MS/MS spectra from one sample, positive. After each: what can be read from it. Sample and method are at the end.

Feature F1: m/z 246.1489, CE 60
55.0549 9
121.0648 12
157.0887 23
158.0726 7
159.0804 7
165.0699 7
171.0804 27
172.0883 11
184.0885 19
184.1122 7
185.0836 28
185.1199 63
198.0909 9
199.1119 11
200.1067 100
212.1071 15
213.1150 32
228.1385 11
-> Losses from the precursor: H2O to 228.1385, C2H6O to 200.1067. Fragment formulas: 212.1071 C14H14NO+, 200.1067 C13H14NO+, 171.0804 C12H11O+. Ion C15H20NO2+, likely [M+H]+ of C15H19NO2; structure open.

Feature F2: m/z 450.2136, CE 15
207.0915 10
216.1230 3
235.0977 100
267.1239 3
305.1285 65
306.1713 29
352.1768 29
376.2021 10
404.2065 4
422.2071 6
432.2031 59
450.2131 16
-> Losses from the precursor: H2O to 432.2031. Peaks explained: 305.1285 C19H17N2O2+, 235.0977 C14H11N4+. Best ion formula, uncertain: C24H28N5O4+.

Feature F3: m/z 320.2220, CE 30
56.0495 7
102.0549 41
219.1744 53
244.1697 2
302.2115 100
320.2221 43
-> Losses from the precursor: H2O to 302.2115. Fragment formulas: 302.2115 C19H28NO2+, 219.1744 C15H23O+, 102.0549 C4H8NO2+, 56.0495 C3H6N+. Ion C19H30NO3+, likely [M+H]+ of C19H29NO3; structure open.
Ranked candidates for C19H29NO3 [M+H]+: Dihydrotetrabenazine, COc1cc2c(cc1OC)C1CC(O)C(CC(C)C)CN1CC2, p=0.30; none of these, p=0.70

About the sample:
Acquired on: Q Exactive Plus Orbitrap Thermo Scientific
